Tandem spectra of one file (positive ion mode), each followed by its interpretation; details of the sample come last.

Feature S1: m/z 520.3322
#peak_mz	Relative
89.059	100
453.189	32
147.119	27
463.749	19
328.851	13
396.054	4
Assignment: Likely undecaethylene glycol, OCCOCCOCCOCCOCCOCCOCCOCCOCCOCCOCCO (C22H46O12, [M+NH4]+). Class: Organooxygen compounds. This scan alone may not settle the call. RT = 110 s.
Peaks: m/z 89.059 C4H9O2+
Candidates for C22H46O12 [M+NH4]+, with the chance of each: undecaethylene glycol, OCCOCCOCCOCCOCCOCCOCCOCCOCCOCCOCCO 0.78; CCOC(O)COCCOCCOCCOCCOCCOCCOCCOCCOCCO 0.07; none of these 0.15

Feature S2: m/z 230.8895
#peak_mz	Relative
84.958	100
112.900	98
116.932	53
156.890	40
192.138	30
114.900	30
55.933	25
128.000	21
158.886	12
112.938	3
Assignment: Likely inorganic or metal-containing ion. RT = 113 s

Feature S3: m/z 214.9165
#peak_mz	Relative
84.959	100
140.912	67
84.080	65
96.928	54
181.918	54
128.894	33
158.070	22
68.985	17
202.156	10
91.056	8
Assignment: Likely inorganic or metal-containing ion. RT = 113 s

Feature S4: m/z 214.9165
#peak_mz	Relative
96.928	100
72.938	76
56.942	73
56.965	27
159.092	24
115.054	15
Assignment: Likely inorganic or metal-containing ion. RT = 110 s

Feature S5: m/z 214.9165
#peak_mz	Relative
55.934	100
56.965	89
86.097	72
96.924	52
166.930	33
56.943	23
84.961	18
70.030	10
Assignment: Likely inorganic or metal-containing ion. RT = 114 s

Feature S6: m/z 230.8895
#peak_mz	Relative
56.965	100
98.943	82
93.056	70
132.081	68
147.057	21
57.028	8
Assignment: Likely inorganic or metal-containing ion. This scan alone may not settle the call. RT = 112 s

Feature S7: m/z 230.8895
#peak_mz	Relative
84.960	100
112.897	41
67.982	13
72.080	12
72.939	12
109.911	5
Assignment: Likely inorganic or metal-containing ion. RT = 109 s

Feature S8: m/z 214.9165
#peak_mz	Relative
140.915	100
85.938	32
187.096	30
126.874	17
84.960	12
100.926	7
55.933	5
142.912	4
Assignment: Likely inorganic or metal-containing ion. RT = 110 s

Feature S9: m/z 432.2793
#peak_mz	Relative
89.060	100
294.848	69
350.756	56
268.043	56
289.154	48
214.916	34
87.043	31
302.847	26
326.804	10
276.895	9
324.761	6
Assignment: Ion formula probably C18H42NO10+. This scan alone may not settle the call. Much of the strong signal is not assigned to this ion. RT = 108 s

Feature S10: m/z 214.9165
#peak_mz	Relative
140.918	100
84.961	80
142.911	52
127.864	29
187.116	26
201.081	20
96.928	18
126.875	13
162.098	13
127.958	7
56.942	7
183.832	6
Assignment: Likely inorganic or metal-containing ion. RT = 110 s

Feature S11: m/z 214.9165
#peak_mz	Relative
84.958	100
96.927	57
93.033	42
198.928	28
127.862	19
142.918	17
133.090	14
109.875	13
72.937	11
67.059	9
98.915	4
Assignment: Likely inorganic or metal-containing ion. RT = 110 s

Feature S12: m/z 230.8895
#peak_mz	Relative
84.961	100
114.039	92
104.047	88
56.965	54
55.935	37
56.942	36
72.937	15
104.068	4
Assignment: Likely inorganic or metal-containing ion. This scan alone may not settle the call. RT = 114 s

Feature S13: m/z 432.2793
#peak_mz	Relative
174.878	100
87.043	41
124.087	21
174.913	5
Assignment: The ion is C18H42NO10+. This scan alone may not settle the call. Much of the strong signal is not assigned to this ion. RT = 113 s

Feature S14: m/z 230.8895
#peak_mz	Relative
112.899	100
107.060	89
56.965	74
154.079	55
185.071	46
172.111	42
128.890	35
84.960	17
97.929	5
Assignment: Likely inorganic or metal-containing ion. This scan alone may not settle the call. RT = 113 s

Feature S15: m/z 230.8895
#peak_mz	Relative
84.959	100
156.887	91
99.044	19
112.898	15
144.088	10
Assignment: Likely inorganic or metal-containing ion. RT = 109 s

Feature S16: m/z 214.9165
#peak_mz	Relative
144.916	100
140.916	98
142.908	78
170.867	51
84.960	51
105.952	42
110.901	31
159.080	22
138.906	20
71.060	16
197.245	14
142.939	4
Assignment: Likely inorganic or metal-containing ion. RT = 114 s

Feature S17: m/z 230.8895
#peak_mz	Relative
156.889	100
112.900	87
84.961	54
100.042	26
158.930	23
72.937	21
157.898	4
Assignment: Likely inorganic or metal-containing ion. RT = 114 s

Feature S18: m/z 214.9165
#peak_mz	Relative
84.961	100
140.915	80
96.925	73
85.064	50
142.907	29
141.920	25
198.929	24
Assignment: Likely inorganic or metal-containing ion. RT = 111 s

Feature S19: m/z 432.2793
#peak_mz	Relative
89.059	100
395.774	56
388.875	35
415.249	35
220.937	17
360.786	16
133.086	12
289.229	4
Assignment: Ion formula probably C18H42NO10+. This scan alone may not settle the call. RT = 112 s

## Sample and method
Acquired on: 6545 Q-TOF LC/MS
Study design: Prefractions and HPLC fractions from four Tolypocladium fungal species were analysed by LC-MS and molecular networking to find peptaibols and related peptides such as tolypocladamide. The runs include methanol blanks and successive fractionation steps of T. inflatum.
Run type: blank
Title: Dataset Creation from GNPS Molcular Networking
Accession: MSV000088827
